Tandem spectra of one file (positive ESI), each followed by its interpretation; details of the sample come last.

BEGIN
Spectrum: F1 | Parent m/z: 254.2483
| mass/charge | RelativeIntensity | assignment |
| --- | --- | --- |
| 81.0704 | 3 | C6H9+ |
| 83.0867 | 10 | C6H11+ |
| 95.0865 | 4 | C7H11+ |
| 97.1023 | 9 | C7H13+ |
| 100.0766 | 4 | C5H10NO+ |
| 111.0815 | 4 | C7H11O+ |
| 111.1187 | 3 |  |
| 114.0924 | 5 | C6H12NO+ |
| 121.1029 | 3 |  |
| 123.1179 | 3 | C9H15+ |
| 125.0968 | 3 | C8H13O+ |
| 135.1178 | 6 | C10H15+ |
| 137.1316 | 3 |  |
| 149.1325 | 4 |  |
| 219.2113 | 17 | C16H27+ (loss of H2O + NH3) |
| 220.2153 | 4 |  |
| 237.2219 | 18 | C16H29O+ (loss of NH3) |
| 254.2488 | 100 | precursor |
END
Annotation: C16H32NO+; most likely C16H31NO as [M+H]+. No structure assigned. Class: Fatty Acyls. It comes off at 9.3 min.

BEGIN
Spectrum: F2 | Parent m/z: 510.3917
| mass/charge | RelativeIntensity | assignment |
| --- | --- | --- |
| 86.0980 | 6 |  |
| 104.1078 | 56 | C5H14NO+ |
| 105.1102 | 2 |  |
| 106.1135 | 1 |  |
| 125.0010 | 10 | C2H6O4P+ |
| 166.0644 | 2 |  |
| 184.0746 | 36 | C5H15NO4P+ |
| 185.0814 | 2 |  |
| 186.0805 | 2 |  |
| 508.3108 | 1 |  |
| 508.3789 | 6 |  |
| 510.3925 | 100 | precursor |
END
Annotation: Probably LPC O-18:0, C26H56NO6P, as [M+H]+. It comes off at 9.4 min.

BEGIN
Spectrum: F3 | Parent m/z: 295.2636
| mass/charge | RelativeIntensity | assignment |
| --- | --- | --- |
| 81.0710 | 36 | C6H9+ |
| 95.0867 | 16 | C7H11+ |
| 97.1027 | 23 | C7H13+ |
| 107.0882 | 16 |  |
| 109.1018 | 18 | C8H13+ |
| 111.0823 | 30 |  |
| 119.0864 | 38 | C9H11+ |
| 121.1014 | 46 | C9H13+ |
| 123.1164 | 16 |  |
| 133.1023 | 22 | C10H13+ |
| 135.1169 | 26 | C10H15+ |
| 137.0979 | 22 |  |
| 175.1454 | 23 |  |
| 179.1807 | 20 | C13H23+ |
| 245.2311 | 58 |  |
| 263.2373 | 100 | C18H31O+ (loss of CH4O) |
| 264.2409 | 24 |  |
| 295.2628 | 28 | precursor |
END
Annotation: Composition C19H35O2+; not identified further. It comes off at 11.7 min.

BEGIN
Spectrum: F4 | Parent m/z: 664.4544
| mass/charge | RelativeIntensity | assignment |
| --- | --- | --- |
| 125.0011 | 8 | C2H6O4P+ |
| 181.0496 | 4 | C9H9O4+ |
| 184.0741 | 100 | C5H15NO4P+ |
| 185.0773 | 6 |  |
| 311.1861 | 7 | C17H27O5+ |
| 382.2046 | 2 |  |
| 664.4547 | 42 | precursor |
END
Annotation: C34H67NO9P+; most likely C34H66NO9P as [M+H]+. No structure assigned. Class: Glycerophospholipids. It comes off at 10.3 min.

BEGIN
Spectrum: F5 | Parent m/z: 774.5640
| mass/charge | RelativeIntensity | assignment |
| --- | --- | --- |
| 86.0974 | 3 |  |
| 125.0007 | 8 | C2H6O4P+ |
| 146.9832 | 3 |  |
| 184.0740 | 100 | C5H15NO4P+ |
| 185.0773 | 7 |  |
| 772.5514 | 11 |  |
| 774.5660 | 19 | precursor |
END
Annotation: C42H81NO9P+; most likely C42H80NO9P as [M+H]+. No structure assigned. It comes off at 12.4 min.

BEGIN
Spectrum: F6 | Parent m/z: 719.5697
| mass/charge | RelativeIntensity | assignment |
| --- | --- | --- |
| 124.9993 | 8 | C4HN2O3+ |
| 184.0737 | 100 | C5H15NO4P+ |
| 185.0779 | 7 |  |
| 186.0793 | 2 |  |
| 264.2707 | 8 | C18H34N+ |
| 536.4925 | 3 |  |
| 698.5567 | 3 |  |
| 719.5705 | 17 | precursor |
END
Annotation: C39H80N2O7P+; most likely C39H79N2O7P as [M+H]+. No structure assigned. It comes off at 12.5 min.

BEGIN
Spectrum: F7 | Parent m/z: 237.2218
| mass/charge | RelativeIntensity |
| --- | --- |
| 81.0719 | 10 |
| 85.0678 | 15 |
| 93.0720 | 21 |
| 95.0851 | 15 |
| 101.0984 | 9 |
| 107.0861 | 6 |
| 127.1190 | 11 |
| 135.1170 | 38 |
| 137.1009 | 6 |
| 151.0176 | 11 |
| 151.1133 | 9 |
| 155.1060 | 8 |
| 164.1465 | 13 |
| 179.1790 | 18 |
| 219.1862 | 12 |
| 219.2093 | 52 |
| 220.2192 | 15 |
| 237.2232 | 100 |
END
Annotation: Tentative composition C16H29O+. It comes off at 10.1 min.

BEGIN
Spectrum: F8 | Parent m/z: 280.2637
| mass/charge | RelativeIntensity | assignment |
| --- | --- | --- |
| 81.0706 | 21 | C6H9+ |
| 83.0863 | 19 | C6H11+ |
| 95.0863 | 26 | C7H11+ |
| 97.1022 | 15 | C7H13+ |
| 109.1020 | 21 | C8H13+ |
| 121.1020 | 9 | C9H13+ |
| 123.1175 | 15 | C9H15+ |
| 128.1078 | 11 | C7H14NO+ |
| 135.1175 | 9 | C10H15+ |
| 137.1328 | 9 | C10H17+ |
| 142.1234 | 10 | C8H16NO+ |
| 147.1171 | 9 | C11H15+ |
| 149.1329 | 9 | C11H17+ |
| 151.1489 | 9 | C11H19+ |
| 245.2268 | 38 | C18H29+ (loss of H2O + NH3) |
| 263.2374 | 89 | C18H31O+ (loss of NH3) |
| 264.2403 | 19 |  |
| 280.2641 | 100 | precursor |
END
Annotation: Probably FA 18:2 amide, C18H33NO, as [M+H]+. It comes off at 9.6 min.

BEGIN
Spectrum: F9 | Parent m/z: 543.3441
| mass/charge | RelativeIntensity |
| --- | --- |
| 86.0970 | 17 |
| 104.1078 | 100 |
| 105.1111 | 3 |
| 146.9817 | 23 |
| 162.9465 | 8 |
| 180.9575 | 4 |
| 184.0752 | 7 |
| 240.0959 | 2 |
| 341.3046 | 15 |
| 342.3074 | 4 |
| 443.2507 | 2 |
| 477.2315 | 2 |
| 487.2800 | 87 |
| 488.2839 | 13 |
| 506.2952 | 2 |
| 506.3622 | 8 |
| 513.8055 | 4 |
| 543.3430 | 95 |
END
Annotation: Fragments with one fitting formula: 104.1078 C5H14NO+, 86.0970 C5H12N+. It comes off at 9.2 min.

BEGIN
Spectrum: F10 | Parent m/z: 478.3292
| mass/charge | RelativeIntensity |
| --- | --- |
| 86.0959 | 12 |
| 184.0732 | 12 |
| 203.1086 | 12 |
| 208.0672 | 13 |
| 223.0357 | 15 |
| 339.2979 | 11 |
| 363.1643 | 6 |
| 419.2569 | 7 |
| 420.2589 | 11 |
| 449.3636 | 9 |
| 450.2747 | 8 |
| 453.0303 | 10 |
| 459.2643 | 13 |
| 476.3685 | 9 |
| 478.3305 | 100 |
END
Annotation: Tentative composition C24H49NO6P+. It comes off at 12.2 min.

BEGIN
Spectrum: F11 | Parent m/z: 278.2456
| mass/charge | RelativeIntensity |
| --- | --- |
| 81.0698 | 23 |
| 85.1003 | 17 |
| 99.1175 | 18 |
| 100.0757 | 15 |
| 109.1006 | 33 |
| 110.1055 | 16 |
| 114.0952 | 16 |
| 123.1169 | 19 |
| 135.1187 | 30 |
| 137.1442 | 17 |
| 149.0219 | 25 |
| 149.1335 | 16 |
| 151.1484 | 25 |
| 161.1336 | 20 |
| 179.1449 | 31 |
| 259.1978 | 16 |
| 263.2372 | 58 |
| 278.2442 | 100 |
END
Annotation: Fragments with one fitting formula: 99.1175 C7H15+. It comes off at 10.0 min.

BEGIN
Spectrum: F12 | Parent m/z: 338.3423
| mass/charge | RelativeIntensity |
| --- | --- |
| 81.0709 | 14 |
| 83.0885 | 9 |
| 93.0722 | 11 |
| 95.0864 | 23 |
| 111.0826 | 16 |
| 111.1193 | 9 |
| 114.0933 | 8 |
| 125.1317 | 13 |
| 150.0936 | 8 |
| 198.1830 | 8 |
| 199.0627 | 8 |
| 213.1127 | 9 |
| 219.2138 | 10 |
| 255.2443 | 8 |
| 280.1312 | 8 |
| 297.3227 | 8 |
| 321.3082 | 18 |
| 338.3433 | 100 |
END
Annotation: Composition C22H44NO+; not identified further. It comes off at 12.8 min.

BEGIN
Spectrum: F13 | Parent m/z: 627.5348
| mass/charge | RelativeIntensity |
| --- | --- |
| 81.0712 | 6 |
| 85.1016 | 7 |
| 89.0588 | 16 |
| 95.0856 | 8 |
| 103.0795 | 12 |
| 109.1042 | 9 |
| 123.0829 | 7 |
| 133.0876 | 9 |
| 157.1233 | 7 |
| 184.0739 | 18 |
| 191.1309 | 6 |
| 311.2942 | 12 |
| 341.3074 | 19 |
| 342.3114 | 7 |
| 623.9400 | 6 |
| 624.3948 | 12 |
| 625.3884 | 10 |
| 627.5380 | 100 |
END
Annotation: Fragments with one fitting formula: 157.1233 C9H17O2+, 95.0856 C7H11+, 85.1016 C6H13+, 81.0712 C6H9+. It comes off at 10.6 min.

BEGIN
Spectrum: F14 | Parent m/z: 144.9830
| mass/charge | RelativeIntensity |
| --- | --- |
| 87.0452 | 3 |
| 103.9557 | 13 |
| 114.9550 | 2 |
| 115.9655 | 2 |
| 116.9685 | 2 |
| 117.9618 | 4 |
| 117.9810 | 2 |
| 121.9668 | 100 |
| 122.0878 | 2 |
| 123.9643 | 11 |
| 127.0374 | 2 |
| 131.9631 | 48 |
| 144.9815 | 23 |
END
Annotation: Reads as inorganic or metal-containing ion. It comes off at 12.8 min.

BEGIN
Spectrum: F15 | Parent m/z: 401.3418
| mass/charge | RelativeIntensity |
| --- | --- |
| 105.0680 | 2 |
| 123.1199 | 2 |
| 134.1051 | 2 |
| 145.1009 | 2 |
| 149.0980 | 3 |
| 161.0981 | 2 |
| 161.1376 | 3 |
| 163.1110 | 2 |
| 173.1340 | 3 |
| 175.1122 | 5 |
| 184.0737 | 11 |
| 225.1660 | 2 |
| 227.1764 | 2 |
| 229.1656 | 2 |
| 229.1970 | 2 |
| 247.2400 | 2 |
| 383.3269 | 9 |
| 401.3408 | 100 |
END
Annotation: Fragments with one fitting formula: 173.1340 C13H17+. It comes off at 11.5 min.

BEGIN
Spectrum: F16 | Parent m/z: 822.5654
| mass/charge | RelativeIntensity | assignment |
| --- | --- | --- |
| 86.0974 | 3 |  |
| 125.0011 | 7 | C2H6O4P+ |
| 184.0741 | 100 | C5H15NO4P+ |
| 185.0778 | 15 |  |
| 186.0789 | 5 |  |
| 818.5822 | 17 |  |
| 819.5845 | 6 |  |
| 820.5839 | 4 |  |
| 822.5669 | 6 | precursor |
END
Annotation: Probably PC 38:6;O, C46H80NO9P, as [M+H]+. It comes off at 12.1 min.

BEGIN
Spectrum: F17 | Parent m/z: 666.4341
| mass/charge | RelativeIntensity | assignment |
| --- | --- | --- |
| 86.0976 | 3 |  |
| 125.0000 | 7 | C2H6O4P+ |
| 184.0741 | 100 | C5H15NO4P+ |
| 185.0779 | 6 |  |
| 666.4322 | 38 | precursor |
END
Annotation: Probably PC 25:1;O2, C33H64NO10P, as [M+H]+. It comes off at 9.2 min.

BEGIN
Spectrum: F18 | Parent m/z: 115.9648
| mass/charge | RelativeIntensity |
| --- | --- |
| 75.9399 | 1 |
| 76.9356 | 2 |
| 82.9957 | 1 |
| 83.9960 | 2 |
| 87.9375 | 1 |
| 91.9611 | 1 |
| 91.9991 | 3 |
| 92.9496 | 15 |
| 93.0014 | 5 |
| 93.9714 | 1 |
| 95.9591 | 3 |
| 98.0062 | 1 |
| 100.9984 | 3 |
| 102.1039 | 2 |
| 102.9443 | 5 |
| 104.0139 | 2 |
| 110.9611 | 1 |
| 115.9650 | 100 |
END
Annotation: Reads as inorganic or metal-containing ion. It comes off at 13.3 min.

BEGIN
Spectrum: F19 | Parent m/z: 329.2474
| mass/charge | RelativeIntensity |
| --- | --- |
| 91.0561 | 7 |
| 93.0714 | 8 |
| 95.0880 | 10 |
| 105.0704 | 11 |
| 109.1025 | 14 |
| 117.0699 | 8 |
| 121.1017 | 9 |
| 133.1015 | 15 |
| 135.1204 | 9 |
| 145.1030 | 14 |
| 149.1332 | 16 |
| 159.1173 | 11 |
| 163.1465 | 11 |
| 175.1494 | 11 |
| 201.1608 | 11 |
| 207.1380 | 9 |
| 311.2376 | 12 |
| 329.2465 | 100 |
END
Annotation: Neutral losses: H2O to 311.2376. Fragments with one fitting formula: 159.1173 C12H15+, 149.1332 C11H17+, 133.1015 C10H13+, 121.1017 C9H13+, 117.0699 C9H9+, 109.1025 C8H13+, 105.0704 C8H9+. It comes off at 10.2 min.

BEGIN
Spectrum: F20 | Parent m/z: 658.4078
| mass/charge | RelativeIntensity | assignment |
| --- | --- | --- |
| 86.0984 | 3 |  |
| 125.0004 | 8 | C2H6O4P+ |
| 184.0741 | 100 | C5H15NO4P+ |
| 185.0773 | 5 |  |
| 658.4084 | 27 | precursor |
END
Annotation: Tentative composition C34H61NO9P+. This scan alone may not settle the call. It comes off at 10.1 min.

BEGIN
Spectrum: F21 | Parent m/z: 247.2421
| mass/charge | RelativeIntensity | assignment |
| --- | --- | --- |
| 79.0557 | 8 |  |
| 81.0714 | 5 |  |
| 93.0703 | 10 | C7H9+ |
| 95.0871 | 5 |  |
| 107.0859 | 17 | C8H11+ |
| 109.1021 | 13 | C8H13+ |
| 121.1010 | 23 | C9H13+ |
| 122.1074 | 5 |  |
| 123.1161 | 4 |  |
| 124.0880 | 8 |  |
| 135.1173 | 22 | C10H15+ |
| 136.1207 | 3 |  |
| 149.1332 | 12 | C11H17+ (loss of C7H14) |
| 151.1501 | 7 |  |
| 163.1488 | 7 | C12H19+ (loss of C6H12) |
| 165.1629 | 4 |  |
| 179.1777 | 3 |  |
| 247.2439 | 100 | precursor |
END
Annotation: Composition C18H31+; not identified further. This scan alone may not settle the call. It comes off at 10.3 min.

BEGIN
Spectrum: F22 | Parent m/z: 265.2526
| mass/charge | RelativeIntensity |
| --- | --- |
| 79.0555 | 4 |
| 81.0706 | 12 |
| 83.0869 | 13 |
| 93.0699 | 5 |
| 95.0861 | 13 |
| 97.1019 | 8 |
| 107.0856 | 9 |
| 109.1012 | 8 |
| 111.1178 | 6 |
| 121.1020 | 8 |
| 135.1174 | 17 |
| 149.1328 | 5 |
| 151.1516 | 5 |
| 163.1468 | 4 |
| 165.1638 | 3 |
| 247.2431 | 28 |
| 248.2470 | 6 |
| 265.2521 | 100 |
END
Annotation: Neutral losses: H2O to 247.2431. Fragments with one fitting formula: 165.1638 C12H21+, 149.1328 C11H17+, 135.1174 C10H15+, 121.1020 C9H13+, 111.1178 C8H15+, 109.1012 C8H13+, 107.0856 C8H11+, 97.1019 C7H13+, 95.0861 C7H11+, 93.0699 C7H9+, 81.0706 C6H9+. It comes off at 10.2 min.

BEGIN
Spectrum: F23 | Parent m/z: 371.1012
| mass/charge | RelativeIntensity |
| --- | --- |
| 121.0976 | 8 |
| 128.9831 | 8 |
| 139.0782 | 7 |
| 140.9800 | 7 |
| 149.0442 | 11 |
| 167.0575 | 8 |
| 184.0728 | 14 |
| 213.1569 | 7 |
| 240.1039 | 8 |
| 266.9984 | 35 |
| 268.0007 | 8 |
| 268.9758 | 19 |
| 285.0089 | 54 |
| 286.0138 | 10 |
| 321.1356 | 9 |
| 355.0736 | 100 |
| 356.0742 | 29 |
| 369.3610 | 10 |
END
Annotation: Reads as siloxane background ion. This scan alone may not settle the call. It comes off at 10.9 min.

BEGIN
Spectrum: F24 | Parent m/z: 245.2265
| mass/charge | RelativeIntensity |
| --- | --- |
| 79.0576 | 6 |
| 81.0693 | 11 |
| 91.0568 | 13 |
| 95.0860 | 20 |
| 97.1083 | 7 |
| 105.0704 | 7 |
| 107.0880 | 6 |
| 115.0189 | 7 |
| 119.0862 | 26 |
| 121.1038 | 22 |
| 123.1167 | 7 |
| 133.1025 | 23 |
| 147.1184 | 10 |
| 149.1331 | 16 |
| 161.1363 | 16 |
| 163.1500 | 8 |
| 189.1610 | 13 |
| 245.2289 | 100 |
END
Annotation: Tentative composition C18H29+. Possibly formed in the source. It comes off at 9.7 min.

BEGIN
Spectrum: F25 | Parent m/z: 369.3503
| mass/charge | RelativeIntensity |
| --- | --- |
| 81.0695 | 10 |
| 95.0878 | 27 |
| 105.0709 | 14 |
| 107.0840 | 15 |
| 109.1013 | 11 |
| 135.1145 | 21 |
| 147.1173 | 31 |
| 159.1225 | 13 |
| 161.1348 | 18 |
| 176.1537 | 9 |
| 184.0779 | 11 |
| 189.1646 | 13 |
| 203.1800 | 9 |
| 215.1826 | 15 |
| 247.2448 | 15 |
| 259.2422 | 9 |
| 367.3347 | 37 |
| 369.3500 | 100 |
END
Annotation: Fragments with one fitting formula: 147.1173 C11H15+, 109.1013 C8H13+, 105.0709 C8H9+, 81.0695 C6H9+. It comes off at 11.3 min.

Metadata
Source: Mus musculus
Mass spectrometer: maXis 4G
Preparation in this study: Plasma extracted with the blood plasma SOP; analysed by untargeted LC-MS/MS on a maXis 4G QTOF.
Group: germ-free mouse
Project: Nobel twin study blood plasma
MassIVE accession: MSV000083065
